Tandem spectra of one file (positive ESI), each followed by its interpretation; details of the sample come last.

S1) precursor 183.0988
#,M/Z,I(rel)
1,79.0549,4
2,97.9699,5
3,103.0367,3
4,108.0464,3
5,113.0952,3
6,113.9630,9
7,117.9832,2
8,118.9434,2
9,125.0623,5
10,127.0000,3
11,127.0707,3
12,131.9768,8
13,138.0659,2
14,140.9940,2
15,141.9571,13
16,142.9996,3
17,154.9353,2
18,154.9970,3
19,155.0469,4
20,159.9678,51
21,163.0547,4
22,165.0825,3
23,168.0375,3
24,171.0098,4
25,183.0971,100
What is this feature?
Reads as inorganic or metal-containing ion. Estimated probability 0.80. Elutes at 0.9 min.

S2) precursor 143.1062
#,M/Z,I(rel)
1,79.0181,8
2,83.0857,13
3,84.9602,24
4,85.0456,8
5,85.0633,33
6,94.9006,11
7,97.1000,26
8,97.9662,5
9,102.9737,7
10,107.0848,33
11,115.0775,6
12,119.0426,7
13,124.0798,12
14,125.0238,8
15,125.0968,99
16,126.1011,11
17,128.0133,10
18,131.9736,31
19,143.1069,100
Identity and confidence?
Ion formula C8H15O2+; adduct and structure open. This scan alone may not settle the call. Elutes at 1.0 min.

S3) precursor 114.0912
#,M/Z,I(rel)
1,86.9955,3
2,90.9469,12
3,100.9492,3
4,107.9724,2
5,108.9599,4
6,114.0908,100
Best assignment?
Ion formula C6H12NO+; adduct and structure open. Elutes at 1.0 min.

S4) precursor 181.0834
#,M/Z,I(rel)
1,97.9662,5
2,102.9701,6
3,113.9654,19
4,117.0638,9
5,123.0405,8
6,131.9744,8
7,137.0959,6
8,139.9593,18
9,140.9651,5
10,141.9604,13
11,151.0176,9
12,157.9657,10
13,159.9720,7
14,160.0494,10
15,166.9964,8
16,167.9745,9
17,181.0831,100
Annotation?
Reads as inorganic or metal-containing ion. This scan alone may not settle the call. Estimated probability 0.78. Elutes at 1.1 min.

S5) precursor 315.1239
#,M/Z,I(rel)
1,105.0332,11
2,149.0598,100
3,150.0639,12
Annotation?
[M+H]+ of C18H18O5; best candidate, uncertain: Diethylene glycol dibenzoate, O=C(OCCOCCOC(=O)c1ccccc1)c1ccccc1. Estimated probability 0.62. Elutes at 1.0 min.
Fragment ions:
149.0598 C9H9O2+
105.0332 C7H5O+
Chance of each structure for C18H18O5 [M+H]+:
Diethylene glycol dibenzoate, O=C(OCCOCCOC(=O)c1ccccc1)c1ccccc1 62%
something else 38%

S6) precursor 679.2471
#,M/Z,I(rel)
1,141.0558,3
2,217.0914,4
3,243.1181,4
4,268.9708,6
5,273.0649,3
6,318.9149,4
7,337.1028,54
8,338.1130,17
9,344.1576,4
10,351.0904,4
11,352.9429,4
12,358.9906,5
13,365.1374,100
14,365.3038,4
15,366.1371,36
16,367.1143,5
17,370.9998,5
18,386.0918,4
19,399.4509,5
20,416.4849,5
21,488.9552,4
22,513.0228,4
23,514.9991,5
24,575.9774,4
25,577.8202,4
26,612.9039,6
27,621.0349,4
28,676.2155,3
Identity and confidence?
Tentative composition C35H35N8O5S+. This scan alone may not settle the call. Estimated probability 0.57. Elutes at 1.6 min.
Chance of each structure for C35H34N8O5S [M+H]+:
[C-]#[N+]C(=Cc1cc2c(s1)-c1ccc(N(C)CCOC(=O)NCc3ccc(COc4nc(N)nc5nc[nH]c45)cc3)cc1C2(C)C)C(=O)OC 17%
COC(=O)C(C#N)=Cc1cc2c(s1)-c1ccc(N(C)CCOC(=O)NCc3ccc(COc4nc(N)nc5nc[nH]c45)cc3)cc1C2(C)C 6%
something else 77%

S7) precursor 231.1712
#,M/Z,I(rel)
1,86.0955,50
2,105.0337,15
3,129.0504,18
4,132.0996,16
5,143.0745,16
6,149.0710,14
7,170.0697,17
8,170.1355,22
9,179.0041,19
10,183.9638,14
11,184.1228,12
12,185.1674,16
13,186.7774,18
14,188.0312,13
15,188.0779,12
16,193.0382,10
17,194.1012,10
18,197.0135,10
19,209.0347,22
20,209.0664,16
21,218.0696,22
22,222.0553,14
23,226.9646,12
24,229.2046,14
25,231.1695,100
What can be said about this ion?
Ion formula C11H23N2O3+; adduct and structure open. This scan alone may not settle the call. Some main peaks are unassigned, so the spectrum may be mixed. Elutes at 0.9 min.

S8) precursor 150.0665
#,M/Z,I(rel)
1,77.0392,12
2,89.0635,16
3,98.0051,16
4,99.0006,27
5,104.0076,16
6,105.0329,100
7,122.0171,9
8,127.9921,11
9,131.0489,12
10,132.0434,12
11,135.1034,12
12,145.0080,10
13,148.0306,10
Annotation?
Tentative composition C7H8N3O+. This scan alone may not settle the call. Elutes at 1.3 min.

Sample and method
Organism: Homo sapiens
MS platform: maXis
Sample metadata: material: feces
Data set: Danone fermentation study
Tags: fecal, fermentation, fermented foods
